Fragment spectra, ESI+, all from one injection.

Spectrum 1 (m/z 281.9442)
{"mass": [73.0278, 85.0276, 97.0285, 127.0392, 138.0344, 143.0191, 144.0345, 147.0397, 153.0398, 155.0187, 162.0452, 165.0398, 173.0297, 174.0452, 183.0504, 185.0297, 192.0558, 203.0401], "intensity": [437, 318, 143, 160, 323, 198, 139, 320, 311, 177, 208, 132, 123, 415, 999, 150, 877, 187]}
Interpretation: Unknown. Retention 14 s.

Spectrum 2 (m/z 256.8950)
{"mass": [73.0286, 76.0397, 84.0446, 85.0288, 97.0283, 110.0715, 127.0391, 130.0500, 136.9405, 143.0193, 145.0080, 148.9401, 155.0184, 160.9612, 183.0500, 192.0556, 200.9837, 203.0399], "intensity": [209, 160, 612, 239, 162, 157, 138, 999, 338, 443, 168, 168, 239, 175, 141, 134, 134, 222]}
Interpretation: Unassigned. Retention 15 s.

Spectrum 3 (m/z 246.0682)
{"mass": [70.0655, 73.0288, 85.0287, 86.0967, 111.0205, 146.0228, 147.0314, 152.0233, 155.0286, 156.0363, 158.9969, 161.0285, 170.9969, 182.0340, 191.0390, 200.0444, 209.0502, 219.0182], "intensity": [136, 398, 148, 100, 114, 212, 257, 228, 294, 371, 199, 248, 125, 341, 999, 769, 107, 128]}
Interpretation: Unassigned. Retention 18 s.

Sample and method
Organism or sample type: Homo sapiens
MS platform: Q Exactive
Study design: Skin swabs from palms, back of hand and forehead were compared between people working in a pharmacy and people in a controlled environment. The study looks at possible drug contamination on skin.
Sample: material: skin swab
Project: Pharm vs Control Skin study
